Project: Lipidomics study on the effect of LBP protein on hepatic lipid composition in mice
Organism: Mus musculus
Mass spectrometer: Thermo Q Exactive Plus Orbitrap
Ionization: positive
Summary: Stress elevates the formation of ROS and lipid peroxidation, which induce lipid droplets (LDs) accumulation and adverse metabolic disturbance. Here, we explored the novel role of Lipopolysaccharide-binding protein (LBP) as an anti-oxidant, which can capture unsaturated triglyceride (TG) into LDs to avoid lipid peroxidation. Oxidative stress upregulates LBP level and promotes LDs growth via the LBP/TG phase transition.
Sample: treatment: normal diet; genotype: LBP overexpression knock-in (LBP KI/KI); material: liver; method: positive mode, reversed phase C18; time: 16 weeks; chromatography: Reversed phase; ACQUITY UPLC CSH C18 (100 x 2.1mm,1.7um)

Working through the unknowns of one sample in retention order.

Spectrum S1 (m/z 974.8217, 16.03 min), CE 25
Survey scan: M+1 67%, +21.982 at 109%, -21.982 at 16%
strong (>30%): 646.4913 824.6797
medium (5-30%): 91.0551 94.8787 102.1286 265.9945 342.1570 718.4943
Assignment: Ion formula probably C63H108NO6+.

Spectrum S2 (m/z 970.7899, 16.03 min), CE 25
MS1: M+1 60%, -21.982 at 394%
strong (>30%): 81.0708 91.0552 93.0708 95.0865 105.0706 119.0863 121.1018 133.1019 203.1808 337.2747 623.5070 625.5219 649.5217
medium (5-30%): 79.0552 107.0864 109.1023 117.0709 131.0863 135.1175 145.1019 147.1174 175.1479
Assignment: Composition C63H104NO6+; not identified further. Class: Glycerolipids. Confidence 0.99.
Assigned peaks: 79.0552 = C6H7+ | 81.0708 = C6H9+ | 91.0552 = C7H7+ | 93.0708 = C7H9+ | 95.0865 = C7H11+ | 105.0706 = C8H9+ | 107.0864 = C8H11+ | 109.1023 = C8H13+ | 117.0709 = C9H9+ | 119.0863 = C9H11+ | 121.1018 = C9H13+ | 131.0863 = C10H11+ | 133.1019 = C10H13+ | 135.1175 = C10H15+ | 145.1019 = C11H13+ | 147.1174 = C11H15+ | 203.1808 = C15H23+ | 623.5070 = C41H67O4+

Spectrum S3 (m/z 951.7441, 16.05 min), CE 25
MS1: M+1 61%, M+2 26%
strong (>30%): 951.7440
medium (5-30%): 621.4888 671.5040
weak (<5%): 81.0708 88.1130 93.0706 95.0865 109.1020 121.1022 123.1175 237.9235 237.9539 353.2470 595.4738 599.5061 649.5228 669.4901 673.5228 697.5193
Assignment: Composition C61H100NaO6+; not identified further. Class: Glycerolipids. Confidence 0.92.
Assigned peaks: 81.0708 = C6H9+ | 93.0706 = C7H9+ | 95.0865 = C7H11+ | 109.1020 = C8H13+ | 121.1022 = C9H13+ | 123.1175 = C9H15+ | 353.2470 = C22H34NaO2+ | 595.4738 = C37H64NaO4+ | 599.5061 = C37H68NaO4+ | 621.4888 = C39H66NaO4+ | 669.4901 = C43H66NaO4+ | 951.7440 = C61H100NaO6+ precursor

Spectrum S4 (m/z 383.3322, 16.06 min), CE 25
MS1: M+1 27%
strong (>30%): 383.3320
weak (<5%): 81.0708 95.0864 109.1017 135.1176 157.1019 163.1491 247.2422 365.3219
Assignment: Tentatively 3,5-cholestadien-7-one, CC(C)CCCC(C)C1CCC2C3C(=O)C=C4C=CCCC4(C)C3CCC12C (C27H42O, [M+H]+). Class: Steroids and steroid derivatives. Confidence 0.51.
Assigned peaks: 81.0708 = C6H9+ | 95.0864 = C7H11+ | 109.1017 = C8H13+ | 135.1176 = C10H15+ | 157.1019 = C12H13+ | 163.1491 = C12H19+ | 383.3320 = C27H43O+ precursor
Candidates, with the chance of each: 0.51 3,5-cholestadien-7-one, CC(C)CCCC(C)C1CCC2C3C(=O)C=C4C=CCCC4(C)C3CCC12C as [M+H]+ | 0.13 CC(C)CCCC(C)C1CCC2C3=CC=C4CC(=O)CCC4(C)C3CCC21C as [M+H]+ | 0.04 7-Oxocholesterol, CC(C)CCCC(C)C1CCC2C3C(=O)C=C4CC(O)CCC4(C)C3CCC12C as [M+H-H2O]+ | 0.04 CC(C)CCCC(C)C1CCC2C3C(C=O)=C4C=CCCC4(C)C3CCC12C as [M+H]+ | 0.28 other

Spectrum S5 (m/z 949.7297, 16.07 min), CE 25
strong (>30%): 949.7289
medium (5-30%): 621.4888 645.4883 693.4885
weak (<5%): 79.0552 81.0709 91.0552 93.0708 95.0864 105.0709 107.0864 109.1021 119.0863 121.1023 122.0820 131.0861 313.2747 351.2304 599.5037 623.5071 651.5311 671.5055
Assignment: Composition C61H98NaO6+; not identified further. The spectrum may be mixed.

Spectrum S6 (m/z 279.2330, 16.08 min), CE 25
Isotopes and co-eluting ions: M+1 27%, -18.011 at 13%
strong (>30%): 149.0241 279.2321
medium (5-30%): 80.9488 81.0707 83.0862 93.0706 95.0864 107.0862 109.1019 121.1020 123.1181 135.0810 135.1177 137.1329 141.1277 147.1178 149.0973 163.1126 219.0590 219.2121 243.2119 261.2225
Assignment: Composition C18H31O2+; not identified further.

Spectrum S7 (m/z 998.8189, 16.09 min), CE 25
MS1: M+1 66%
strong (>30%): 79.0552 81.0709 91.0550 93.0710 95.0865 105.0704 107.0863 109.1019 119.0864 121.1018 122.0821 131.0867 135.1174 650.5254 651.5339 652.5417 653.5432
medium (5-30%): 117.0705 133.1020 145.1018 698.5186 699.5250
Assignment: Composition C65H108NO6+; not identified further. Class: Glycerolipids. A better scan would help confirm this. Confidence 0.97.
Assigned peaks: 79.0552 = C6H7+ | 81.0709 = C6H9+ | 91.0550 = C7H7+ | 93.0710 = C7H9+ | 95.0865 = C7H11+ | 105.0704 = C8H9+ | 107.0863 = C8H11+ | 109.1019 = C8H13+ | 117.0705 = C9H9+ | 119.0864 = C9H11+ | 121.1018 = C9H13+ | 131.0867 = C10H11+ | 133.1020 = C10H13+ | 135.1174 = C10H15+ | 145.1018 = C11H13+ | 653.5432 = C42H71NO4+• | 698.5186 = C46H68NO4+

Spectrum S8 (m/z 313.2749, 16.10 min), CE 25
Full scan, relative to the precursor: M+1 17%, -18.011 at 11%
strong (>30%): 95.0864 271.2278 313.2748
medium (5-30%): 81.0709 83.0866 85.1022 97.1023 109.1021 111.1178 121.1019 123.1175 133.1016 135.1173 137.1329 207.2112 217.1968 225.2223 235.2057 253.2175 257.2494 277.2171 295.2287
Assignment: Composition C19H37O3+; not identified further. Possibly formed in the source. Confidence 0.99.
Assigned peaks: 81.0709 = C6H9+ | 83.0866 = C6H11+ | 85.1022 = C6H13+ | 95.0864 = C7H11+ | 97.1023 = C7H13+ | 109.1021 = C8H13+ | 111.1178 = C8H15+ | 121.1019 = C9H13+ | 123.1175 = C9H15+ | 133.1016 = C10H13+ | 135.1173 = C10H15+ | 137.1329 = C10H17+ | 217.1968 = C16H25+ | 225.2223 = C15H29O+ | 253.2175 = C16H29O2+ | 257.2494 = C16H33O2+ | 313.2748 = C19H37O3+ precursor

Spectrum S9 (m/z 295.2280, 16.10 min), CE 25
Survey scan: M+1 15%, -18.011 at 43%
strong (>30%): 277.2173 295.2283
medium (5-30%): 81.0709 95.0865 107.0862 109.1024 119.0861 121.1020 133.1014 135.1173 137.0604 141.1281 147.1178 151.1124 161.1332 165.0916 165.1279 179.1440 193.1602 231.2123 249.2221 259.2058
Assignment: C18H31O3+; most likely C18H30O3 as [M+H]+. No structure assigned.

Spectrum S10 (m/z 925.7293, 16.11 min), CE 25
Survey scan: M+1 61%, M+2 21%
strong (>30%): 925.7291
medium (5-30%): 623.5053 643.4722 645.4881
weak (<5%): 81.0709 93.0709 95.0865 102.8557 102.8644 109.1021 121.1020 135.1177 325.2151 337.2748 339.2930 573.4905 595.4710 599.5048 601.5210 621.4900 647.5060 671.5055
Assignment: Ion formula probably C59H98NaO6+. Class: Glycerolipids. Confidence 0.80.
Assigned peaks: 81.0709 = C6H9+ | 93.0709 = C7H9+ | 95.0865 = C7H11+ | 109.1021 = C8H13+ | 121.1020 = C9H13+ | 135.1177 = C10H15+ | 337.2748 = C19H38NaO3+ | 339.2930 = C21H39O3+ | 599.5048 = C37H68NaO4+ | 601.5210 = C37H70NaO4+ | 621.4900 = C39H66NaO4+ | 623.5053 = C39H68NaO4+ | 647.5060 = C41H68NaO4+ | 671.5055 = C43H68NaO4+ | 925.7291 = C59H98NaO6+ precursor

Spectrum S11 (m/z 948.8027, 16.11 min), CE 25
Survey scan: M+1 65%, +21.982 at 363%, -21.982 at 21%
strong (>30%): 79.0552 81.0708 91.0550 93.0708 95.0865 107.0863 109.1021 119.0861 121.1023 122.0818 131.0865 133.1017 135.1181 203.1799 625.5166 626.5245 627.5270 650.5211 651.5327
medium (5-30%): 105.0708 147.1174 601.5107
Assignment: Ion formula probably C61H106NO6+. Class: Glycerolipids. Confidence 0.80.
Assigned peaks: 79.0552 = C6H7+ | 81.0708 = C6H9+ | 91.0550 = C7H7+ | 93.0708 = C7H9+ | 95.0865 = C7H11+ | 105.0708 = C8H9+ | 107.0863 = C8H11+ | 109.1021 = C8H13+ | 119.0861 = C9H11+ | 121.1023 = C9H13+ | 131.0865 = C10H11+ | 133.1017 = C10H13+ | 135.1181 = C10H15+ | 147.1174 = C11H15+ | 601.5107 = C38H67NO4+• | 627.5270 = C40H69NO4+• | 650.5211 = C42H68NO4+

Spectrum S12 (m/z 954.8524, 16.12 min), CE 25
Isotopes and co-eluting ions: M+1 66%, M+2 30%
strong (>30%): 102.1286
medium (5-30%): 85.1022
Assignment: Ion formula probably C61H112NO6+. Confidence 0.77.
Assigned peaks: 85.1022 = C6H13+

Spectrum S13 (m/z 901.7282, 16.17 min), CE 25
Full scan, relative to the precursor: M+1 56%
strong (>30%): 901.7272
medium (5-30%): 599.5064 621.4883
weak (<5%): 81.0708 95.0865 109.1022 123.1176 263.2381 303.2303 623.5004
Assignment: By mass alone: 95.0865 C7H11+, 81.0708 C6H9+. Formula: undetermined. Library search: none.

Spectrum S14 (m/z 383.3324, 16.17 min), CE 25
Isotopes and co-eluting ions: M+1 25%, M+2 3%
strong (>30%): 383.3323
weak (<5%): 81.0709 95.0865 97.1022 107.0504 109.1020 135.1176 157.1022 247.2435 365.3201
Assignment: Tentatively 3,5-cholestadien-7-one, CC(C)CCCC(C)C1CCC2C3C(=O)C=C4C=CCCC4(C)C3CCC12C (C27H42O, [M+H]+). Class: Steroids and steroid derivatives. Confidence 0.51.
Assigned peaks: 81.0709 = C6H9+ | 95.0865 = C7H11+ | 97.1022 = C7H13+ | 107.0504 = C7H7O+ | 109.1020 = C8H13+ | 135.1176 = C10H15+ | 157.1022 = C12H13+ | 247.2435 = C18H31+ | 383.3323 = C27H43O+ precursor
Candidates, with the chance of each: 0.51 3,5-cholestadien-7-one, CC(C)CCCC(C)C1CCC2C3C(=O)C=C4C=CCCC4(C)C3CCC12C as [M+H]+ | 0.13 CC(C)CCCC(C)C1CCC2C3=CC=C4CC(=O)CCC4(C)C3CCC21C as [M+H]+ | 0.04 7-Oxocholesterol, CC(C)CCCC(C)C1CCC2C3C(=O)C=C4CC(O)CCC4(C)C3CCC12C as [M+H-H2O]+ | 0.04 CC(C)CCCC(C)C1CCC2C3C(C=O)=C4C=CCCC4(C)C3CCC12C as [M+H]+ | 0.28 other

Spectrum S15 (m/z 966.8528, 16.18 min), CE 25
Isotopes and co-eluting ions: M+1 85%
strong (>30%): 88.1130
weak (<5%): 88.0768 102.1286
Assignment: Ion formula probably C62H112NO6+. Confidence 0.81.

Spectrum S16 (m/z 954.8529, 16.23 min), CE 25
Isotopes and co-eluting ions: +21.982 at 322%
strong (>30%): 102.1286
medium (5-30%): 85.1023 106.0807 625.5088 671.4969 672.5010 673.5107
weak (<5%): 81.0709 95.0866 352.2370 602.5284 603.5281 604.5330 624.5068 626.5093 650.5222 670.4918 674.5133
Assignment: Ion formula probably C61H112NO6+. A better scan would help confirm this. Confidence 0.75.
Assigned peaks: 85.1023 = C6H13+

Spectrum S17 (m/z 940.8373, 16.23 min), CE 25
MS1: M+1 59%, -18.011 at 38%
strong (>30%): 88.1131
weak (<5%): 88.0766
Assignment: Ion formula probably C60H110NO6+. Confidence 0.82.

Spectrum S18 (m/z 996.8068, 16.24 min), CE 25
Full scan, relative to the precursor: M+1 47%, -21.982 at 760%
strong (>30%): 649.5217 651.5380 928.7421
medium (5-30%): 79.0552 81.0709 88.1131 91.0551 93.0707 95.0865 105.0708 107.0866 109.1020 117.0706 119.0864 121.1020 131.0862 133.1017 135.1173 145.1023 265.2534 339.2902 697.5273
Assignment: Composition C65H106NO6+; not identified further. Class: Glycerolipids. Confidence 0.99.
Assigned peaks: 79.0552 = C6H7+ | 81.0709 = C6H9+ | 91.0551 = C7H7+ | 93.0707 = C7H9+ | 95.0865 = C7H11+ | 105.0708 = C8H9+ | 107.0866 = C8H11+ | 109.1020 = C8H13+ | 117.0706 = C9H9+ | 119.0864 = C9H11+ | 121.1020 = C9H13+ | 131.0862 = C10H11+ | 133.1017 = C10H13+ | 135.1173 = C10H15+ | 145.1023 = C11H13+ | 651.5380 = C43H71O4+ | 697.5273 = C47H69O4+

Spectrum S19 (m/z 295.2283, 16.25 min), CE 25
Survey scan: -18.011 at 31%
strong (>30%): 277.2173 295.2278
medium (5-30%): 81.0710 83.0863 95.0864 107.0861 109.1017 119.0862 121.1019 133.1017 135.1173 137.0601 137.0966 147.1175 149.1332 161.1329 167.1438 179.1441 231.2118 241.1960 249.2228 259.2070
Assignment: C18H31O3+; most likely C18H30O3 as [M+H]+. No structure assigned.

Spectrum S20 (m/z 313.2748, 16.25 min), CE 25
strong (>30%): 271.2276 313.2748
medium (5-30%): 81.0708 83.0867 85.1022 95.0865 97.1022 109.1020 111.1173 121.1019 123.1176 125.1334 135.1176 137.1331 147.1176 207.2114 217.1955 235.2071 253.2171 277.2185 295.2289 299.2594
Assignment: Composition C19H37O3+; not identified further. Possibly formed in the source. Confidence 0.99.
Assigned peaks: 81.0708 = C6H9+ | 83.0867 = C6H11+ | 85.1022 = C6H13+ | 95.0865 = C7H11+ | 97.1022 = C7H13+ | 109.1020 = C8H13+ | 111.1173 = C8H15+ | 121.1019 = C9H13+ | 123.1176 = C9H15+ | 125.1334 = C9H17+ | 135.1176 = C10H15+ | 137.1331 = C10H17+ | 147.1176 = C11H15+ | 235.2071 = C16H27O+ | 313.2748 = C19H37O3+ precursor

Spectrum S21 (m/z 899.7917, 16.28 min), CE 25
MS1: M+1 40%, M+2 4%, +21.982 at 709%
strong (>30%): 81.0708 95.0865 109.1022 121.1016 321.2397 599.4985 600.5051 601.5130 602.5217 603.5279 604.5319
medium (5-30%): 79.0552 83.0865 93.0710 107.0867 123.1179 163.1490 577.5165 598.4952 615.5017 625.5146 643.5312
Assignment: Composition C57H104NO6+; not identified further. Class: Glycerolipids. The selected precursor is its M+1 isotope peak. Confidence 0.98.

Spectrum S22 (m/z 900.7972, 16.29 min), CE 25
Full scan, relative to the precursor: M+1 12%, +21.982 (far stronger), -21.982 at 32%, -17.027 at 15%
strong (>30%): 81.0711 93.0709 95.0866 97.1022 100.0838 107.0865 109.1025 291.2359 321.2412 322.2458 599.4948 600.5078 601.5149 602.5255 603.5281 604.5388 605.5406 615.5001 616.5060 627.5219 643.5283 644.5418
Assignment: Composition C57H104NO6+; not identified further. The selected precursor is its M+2 isotope peak.
